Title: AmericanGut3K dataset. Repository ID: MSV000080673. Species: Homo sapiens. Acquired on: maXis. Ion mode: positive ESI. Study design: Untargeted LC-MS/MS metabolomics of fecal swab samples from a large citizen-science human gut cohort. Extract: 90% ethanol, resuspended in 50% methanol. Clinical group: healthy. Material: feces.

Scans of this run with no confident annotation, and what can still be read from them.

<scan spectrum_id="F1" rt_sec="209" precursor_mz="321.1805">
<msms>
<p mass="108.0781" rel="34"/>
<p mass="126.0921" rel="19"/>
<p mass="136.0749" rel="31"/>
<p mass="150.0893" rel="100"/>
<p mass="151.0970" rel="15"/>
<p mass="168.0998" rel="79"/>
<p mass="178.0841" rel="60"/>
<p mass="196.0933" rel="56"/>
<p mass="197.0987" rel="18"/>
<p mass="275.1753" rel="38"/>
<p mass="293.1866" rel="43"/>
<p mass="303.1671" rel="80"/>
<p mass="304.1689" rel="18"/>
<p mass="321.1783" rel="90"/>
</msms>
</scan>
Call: Composition C17H25N2O4+; not identified further. A better scan would help confirm this.

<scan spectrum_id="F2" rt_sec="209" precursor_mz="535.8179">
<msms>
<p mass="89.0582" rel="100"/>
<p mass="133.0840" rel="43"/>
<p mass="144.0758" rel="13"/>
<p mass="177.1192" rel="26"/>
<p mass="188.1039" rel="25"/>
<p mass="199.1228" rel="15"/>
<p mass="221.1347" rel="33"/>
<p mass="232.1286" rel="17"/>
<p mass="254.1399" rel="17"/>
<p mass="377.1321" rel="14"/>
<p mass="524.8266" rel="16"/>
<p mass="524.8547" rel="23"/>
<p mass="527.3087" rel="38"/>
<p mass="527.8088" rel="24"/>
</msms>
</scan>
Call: By mass alone: 144.0758 C5H10N3O2+. Formula: undetermined. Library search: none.

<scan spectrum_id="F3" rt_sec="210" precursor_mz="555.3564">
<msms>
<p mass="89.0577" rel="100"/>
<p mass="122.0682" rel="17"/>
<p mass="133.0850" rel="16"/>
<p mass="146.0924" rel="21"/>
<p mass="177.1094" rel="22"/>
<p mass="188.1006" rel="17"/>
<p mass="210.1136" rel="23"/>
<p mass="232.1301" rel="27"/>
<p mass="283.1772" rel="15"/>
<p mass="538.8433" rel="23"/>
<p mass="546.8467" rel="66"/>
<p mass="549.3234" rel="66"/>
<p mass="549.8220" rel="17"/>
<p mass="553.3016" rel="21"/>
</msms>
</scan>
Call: Tentative composition C30H51O9+. A better scan would help confirm this. Some main peaks are unassigned, so the spectrum may be mixed.

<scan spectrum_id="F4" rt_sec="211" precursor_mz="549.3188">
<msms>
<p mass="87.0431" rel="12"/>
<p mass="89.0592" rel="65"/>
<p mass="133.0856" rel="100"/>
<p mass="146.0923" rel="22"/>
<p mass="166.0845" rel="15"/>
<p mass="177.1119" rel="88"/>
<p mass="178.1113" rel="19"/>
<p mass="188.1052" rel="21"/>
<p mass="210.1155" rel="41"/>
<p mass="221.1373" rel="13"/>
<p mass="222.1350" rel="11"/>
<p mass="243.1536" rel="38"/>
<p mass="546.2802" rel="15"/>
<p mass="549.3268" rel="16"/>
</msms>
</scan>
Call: By mass alone: 89.0592 C4H9O2+, 87.0431 C4H7O2+. Formula: undetermined. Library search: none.

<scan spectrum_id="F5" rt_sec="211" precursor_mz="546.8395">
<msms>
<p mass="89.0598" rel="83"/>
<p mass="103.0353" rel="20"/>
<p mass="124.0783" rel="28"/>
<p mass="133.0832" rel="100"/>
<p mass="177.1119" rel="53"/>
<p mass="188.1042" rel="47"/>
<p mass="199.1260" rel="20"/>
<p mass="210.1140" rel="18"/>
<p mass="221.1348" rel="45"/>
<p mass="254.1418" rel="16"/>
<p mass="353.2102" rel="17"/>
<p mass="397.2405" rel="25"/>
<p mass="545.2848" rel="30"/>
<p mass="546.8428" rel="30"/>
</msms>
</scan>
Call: By mass alone: 89.0598 C4H9O2+. Formula: undetermined. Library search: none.

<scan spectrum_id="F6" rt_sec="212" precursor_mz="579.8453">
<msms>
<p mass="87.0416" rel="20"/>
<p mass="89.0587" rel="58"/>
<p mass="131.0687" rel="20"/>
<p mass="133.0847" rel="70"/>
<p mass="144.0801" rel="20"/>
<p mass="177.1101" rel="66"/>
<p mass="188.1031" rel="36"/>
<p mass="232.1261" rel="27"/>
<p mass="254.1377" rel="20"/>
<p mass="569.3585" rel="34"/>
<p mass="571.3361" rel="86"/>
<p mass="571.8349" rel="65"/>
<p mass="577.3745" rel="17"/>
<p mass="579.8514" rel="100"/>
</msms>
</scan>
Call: By mass alone: 144.0801 C10H10N+, 89.0587 C4H9O2+. Formula: undetermined. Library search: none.

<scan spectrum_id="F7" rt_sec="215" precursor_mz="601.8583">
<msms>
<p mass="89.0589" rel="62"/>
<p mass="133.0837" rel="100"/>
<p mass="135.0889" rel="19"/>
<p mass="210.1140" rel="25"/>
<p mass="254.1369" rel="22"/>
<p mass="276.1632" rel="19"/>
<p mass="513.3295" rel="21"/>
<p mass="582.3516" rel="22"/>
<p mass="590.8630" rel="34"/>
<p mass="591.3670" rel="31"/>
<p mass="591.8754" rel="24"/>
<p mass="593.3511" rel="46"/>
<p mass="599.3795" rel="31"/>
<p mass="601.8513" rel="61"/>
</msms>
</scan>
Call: By mass alone: 89.0589 C4H9O2+. Formula: undetermined. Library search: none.

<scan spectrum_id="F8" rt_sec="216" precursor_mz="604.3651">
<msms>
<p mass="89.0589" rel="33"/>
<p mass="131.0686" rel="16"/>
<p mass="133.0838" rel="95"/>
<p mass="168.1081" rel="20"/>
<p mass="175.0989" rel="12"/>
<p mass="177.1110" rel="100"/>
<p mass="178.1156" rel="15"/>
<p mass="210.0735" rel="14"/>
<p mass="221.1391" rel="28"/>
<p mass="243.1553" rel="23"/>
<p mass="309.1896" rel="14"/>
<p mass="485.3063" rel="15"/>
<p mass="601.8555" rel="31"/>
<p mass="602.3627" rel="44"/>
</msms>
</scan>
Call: Tentative composition C30H54NO11+. A better scan would help confirm this.

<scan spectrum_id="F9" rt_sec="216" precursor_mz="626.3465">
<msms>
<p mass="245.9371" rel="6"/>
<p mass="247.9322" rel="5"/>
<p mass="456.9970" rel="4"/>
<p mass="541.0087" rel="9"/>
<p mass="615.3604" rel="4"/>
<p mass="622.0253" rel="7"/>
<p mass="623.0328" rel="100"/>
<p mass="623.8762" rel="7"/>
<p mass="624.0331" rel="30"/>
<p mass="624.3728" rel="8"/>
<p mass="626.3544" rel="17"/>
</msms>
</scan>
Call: Tentative composition C30H53NNaO11+. Another ion of the same compound would help confirm this. Some main peaks are unassigned, so the spectrum may be mixed.

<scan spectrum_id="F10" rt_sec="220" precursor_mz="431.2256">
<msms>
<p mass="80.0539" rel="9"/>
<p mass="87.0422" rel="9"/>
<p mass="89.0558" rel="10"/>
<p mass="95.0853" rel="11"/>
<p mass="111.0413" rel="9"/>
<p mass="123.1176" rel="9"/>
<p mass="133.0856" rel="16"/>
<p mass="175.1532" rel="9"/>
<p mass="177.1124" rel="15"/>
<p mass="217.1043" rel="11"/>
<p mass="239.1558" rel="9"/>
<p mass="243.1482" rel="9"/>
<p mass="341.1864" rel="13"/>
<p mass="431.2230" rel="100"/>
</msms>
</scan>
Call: Tentative composition C19H36NaO9+. Another ion of the same compound would help confirm this.

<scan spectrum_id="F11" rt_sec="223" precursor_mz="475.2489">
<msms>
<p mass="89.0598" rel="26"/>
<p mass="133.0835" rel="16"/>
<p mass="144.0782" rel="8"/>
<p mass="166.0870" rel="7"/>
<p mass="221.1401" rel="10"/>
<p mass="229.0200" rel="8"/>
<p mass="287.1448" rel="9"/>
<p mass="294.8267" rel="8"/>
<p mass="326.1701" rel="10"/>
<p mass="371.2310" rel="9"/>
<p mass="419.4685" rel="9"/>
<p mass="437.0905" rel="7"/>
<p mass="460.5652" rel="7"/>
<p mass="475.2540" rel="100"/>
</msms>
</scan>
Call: By mass alone: 166.0870 C9H12NO2+, 89.0598 C4H9O2+. Formula: undetermined. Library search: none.

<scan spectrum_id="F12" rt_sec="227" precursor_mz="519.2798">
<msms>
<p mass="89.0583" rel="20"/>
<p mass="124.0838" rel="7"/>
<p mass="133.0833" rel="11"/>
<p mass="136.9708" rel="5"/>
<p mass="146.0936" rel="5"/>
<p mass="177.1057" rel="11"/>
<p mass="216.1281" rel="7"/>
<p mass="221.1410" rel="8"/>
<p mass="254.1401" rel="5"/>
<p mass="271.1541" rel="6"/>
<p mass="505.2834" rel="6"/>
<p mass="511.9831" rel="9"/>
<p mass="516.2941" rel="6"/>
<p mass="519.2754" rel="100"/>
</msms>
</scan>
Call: Tentative composition C25H43O11+. A better scan would help confirm this.

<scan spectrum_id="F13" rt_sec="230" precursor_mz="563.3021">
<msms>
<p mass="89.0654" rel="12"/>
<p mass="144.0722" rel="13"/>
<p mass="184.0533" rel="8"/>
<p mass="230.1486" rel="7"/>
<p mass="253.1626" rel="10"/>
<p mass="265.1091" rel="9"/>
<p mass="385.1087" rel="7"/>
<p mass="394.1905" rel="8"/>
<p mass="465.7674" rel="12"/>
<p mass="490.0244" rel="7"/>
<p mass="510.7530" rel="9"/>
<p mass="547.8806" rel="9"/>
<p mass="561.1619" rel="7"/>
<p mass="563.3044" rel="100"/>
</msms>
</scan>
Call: Tentative composition C27H47O12+. A better scan would help confirm this.

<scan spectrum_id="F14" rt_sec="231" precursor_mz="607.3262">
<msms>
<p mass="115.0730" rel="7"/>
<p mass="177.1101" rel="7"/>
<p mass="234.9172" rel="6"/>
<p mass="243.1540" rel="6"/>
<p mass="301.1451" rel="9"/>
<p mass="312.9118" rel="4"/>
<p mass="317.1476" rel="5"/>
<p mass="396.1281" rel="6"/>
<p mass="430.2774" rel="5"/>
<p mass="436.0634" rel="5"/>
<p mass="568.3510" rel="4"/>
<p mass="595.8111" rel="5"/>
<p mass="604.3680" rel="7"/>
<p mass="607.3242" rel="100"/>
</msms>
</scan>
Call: Tentative composition C27H52NaO13+. Another ion of the same compound would help confirm this.

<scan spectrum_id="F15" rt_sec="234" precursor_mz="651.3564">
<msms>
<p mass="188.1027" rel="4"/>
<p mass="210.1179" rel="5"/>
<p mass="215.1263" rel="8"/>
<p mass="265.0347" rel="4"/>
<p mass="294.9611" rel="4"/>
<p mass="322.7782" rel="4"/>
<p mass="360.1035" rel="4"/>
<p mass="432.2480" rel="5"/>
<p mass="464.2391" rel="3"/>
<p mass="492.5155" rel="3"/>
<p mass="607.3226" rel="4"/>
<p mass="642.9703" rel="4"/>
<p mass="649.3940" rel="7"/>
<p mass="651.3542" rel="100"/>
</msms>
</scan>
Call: Tentative composition C29H56NaO14+. Another ion of the same compound would help confirm this.

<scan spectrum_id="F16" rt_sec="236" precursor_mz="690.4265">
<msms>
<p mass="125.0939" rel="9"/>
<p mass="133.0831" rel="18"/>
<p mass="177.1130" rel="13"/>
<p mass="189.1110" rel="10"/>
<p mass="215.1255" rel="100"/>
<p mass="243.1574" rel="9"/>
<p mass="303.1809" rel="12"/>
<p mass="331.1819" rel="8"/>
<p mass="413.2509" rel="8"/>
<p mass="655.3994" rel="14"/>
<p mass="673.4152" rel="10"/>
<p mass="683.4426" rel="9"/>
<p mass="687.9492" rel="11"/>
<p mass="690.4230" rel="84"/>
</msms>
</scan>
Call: Tentative composition C31H64NO15+. A better scan would help confirm this. Some main peaks are unassigned, so the spectrum may be mixed.

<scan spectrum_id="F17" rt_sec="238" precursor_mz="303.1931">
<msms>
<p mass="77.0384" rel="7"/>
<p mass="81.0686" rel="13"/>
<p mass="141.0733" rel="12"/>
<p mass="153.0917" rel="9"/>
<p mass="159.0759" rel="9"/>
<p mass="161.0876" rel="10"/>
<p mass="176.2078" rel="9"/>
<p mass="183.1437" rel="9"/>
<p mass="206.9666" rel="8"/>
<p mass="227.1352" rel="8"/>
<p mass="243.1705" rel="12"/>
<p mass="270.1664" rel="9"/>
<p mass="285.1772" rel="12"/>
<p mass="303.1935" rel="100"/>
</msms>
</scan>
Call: Tentative composition C19H27O3+. A better scan would help confirm this.

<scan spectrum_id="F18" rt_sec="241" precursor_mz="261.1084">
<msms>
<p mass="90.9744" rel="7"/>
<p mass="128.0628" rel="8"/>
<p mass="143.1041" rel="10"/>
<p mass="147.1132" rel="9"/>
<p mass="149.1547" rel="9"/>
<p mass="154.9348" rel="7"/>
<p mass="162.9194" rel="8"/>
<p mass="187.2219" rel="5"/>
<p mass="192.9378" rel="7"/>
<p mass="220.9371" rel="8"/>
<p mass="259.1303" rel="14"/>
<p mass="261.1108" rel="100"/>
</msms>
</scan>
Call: Tentative composition C13H18NaO4+. Another ion of the same compound would help confirm this.

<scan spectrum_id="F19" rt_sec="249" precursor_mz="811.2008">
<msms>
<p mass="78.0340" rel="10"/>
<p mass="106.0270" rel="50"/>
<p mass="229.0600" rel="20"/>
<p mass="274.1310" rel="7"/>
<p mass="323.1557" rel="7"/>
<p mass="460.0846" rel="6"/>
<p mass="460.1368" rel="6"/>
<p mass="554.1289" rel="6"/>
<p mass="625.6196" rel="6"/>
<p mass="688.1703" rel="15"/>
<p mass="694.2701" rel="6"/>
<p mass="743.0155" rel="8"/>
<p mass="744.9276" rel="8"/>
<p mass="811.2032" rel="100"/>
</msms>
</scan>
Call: Tentatively inositol hexanicotinate, O=C(OC1C(OC(=O)c2cccnc2)C(OC(=O)c2cccnc2)C(OC(=O)c2cccnc2)C(OC(=O)c2cccnc2)C1OC(=O)c1cccnc1)c1cccnc1 (C42H30N6O12, [M+H]+). Likely class: Carboxylic acids and derivatives. Estimated probability 0.65.
Peak formulas, by exact mass: 811.2032 precursor | 229.0600 C12H9N2O3+ | 106.0270 C4H2N4+• | 78.0340 C5H4N+
Candidates for C42H30N6O12 [M+H]+, with the chance of each: inositol hexanicotinate, O=C(OC1C(OC(=O)c2cccnc2)C(OC(=O)c2cccnc2)C(OC(=O)c2cccnc2)C(OC(=O)c2cccnc2)C1OC(=O)c1cccnc1)c1cccnc1, p=65% | O=C(OC1C(OC(=O)c2cccnc2)C(OC(=O)c2cccnc2)C(OC(=O)c2ccccn2)C(OC(=O)c2cccnc2)C1OC(=O)c1cccnc1)c1cccnc1, p=13% | O=C(OC1C(OC(=O)c2cccnc2)C(OC(=O)c2cccnc2)C(OC(=O)c2cccnc2)C(OC(=O)c2cccnc2)C1OC(=O)c1cccnc1)c1ccncc1, p=7% | not listed, p=15%

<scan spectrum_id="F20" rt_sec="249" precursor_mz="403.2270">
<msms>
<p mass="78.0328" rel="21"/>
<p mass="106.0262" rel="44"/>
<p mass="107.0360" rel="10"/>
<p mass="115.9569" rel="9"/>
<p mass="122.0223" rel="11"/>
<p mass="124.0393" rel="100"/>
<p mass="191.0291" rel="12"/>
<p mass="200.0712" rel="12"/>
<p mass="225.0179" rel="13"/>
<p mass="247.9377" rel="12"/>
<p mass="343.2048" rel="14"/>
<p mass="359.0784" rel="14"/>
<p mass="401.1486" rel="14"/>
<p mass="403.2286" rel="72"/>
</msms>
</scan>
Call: Losses from the precursor: C2H4O2 to 343.2048. By mass alone: 124.0393 C6H6NO2+. Formula: undetermined. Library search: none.

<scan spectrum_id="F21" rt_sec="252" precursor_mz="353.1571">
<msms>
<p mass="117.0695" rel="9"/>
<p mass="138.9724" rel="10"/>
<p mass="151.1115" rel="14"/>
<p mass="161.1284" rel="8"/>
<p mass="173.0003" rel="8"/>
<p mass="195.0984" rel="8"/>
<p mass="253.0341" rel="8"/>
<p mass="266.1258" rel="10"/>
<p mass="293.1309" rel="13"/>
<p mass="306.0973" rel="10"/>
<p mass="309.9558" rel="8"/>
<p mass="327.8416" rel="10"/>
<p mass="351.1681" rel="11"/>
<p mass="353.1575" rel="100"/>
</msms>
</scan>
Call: Tentative composition C16H26NaO7+.

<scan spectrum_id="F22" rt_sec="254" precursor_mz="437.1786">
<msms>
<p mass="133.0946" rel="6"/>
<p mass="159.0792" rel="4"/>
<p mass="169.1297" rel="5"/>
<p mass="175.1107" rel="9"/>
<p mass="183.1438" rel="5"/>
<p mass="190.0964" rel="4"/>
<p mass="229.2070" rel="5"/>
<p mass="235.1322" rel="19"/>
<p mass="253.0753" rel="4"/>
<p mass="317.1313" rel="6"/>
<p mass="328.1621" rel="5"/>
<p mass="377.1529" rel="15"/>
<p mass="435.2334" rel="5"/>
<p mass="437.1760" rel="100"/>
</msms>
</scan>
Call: Tentative composition C20H30NaO9+. A better scan would help confirm this.

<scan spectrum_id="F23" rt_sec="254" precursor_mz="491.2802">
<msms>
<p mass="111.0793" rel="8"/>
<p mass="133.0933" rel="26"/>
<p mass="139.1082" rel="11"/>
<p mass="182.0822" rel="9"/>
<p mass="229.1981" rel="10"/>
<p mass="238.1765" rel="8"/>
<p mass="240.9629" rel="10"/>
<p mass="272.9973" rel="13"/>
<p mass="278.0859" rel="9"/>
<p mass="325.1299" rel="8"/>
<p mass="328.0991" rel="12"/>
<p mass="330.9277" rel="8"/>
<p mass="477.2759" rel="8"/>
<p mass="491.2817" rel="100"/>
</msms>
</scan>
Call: Tentative composition C22H44NaO10+. Another ion of the same compound would help confirm this.

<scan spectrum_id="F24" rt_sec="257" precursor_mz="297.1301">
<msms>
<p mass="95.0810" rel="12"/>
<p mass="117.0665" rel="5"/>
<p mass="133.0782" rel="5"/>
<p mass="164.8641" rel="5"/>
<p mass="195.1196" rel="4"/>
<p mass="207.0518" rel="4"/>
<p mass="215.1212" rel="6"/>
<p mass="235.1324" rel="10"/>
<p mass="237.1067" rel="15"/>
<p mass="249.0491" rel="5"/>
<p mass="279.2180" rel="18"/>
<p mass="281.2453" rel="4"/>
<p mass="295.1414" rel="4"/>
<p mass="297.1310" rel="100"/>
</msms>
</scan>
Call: Tentative composition C13H22NaO6+. A better scan would help confirm this.

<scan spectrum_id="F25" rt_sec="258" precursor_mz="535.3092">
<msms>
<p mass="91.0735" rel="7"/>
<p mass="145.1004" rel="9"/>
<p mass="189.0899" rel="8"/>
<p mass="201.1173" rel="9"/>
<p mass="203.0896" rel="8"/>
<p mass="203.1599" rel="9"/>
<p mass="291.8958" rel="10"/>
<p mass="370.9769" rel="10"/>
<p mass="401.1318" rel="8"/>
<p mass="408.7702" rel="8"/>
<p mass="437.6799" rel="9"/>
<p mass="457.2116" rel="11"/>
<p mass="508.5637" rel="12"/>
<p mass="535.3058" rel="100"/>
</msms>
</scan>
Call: Tentative composition C24H48NaO11+. Another ion of the same compound would help confirm this.

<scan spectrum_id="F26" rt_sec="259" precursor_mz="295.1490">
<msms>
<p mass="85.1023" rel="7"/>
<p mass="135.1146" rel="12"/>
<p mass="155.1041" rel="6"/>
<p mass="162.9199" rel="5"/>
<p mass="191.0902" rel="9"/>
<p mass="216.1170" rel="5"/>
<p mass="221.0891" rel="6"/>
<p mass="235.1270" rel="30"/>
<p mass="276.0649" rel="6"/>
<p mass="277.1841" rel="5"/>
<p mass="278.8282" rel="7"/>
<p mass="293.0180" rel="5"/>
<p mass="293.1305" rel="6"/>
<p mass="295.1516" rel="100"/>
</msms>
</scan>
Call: Losses from the precursor: C2H4O2 to 235.1270. Formula: undetermined. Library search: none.

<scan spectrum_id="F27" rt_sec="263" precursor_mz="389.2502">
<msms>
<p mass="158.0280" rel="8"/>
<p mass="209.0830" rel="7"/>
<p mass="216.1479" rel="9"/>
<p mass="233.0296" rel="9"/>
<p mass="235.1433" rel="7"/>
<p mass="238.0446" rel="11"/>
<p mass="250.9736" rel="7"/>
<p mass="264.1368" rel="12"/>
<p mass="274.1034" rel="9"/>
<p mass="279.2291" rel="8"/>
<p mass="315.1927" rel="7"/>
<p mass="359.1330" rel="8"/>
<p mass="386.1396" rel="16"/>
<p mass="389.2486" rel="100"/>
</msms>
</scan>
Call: Tentative composition C18H38NaO7+. Another ion of the same compound would help confirm this.

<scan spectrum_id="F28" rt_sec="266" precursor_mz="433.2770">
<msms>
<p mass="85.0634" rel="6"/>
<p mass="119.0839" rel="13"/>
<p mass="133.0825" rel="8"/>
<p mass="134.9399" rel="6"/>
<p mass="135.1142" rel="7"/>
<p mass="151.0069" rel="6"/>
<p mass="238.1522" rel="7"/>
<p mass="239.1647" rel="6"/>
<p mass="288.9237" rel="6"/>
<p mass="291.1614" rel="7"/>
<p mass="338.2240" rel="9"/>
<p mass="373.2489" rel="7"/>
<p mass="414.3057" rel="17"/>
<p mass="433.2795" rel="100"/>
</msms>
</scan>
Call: Tentative composition C20H42NaO8+. Another ion of the same compound would help confirm this.

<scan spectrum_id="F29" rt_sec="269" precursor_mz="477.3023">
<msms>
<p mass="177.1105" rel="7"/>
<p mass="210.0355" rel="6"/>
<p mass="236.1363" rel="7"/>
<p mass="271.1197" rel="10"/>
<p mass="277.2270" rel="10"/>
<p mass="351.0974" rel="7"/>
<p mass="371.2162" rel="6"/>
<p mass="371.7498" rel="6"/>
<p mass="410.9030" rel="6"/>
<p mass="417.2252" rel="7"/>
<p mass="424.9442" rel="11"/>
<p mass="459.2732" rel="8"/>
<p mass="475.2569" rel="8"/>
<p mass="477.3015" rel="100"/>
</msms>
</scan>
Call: Tentative composition C22H46NaO9+. Another ion of the same compound would help confirm this.
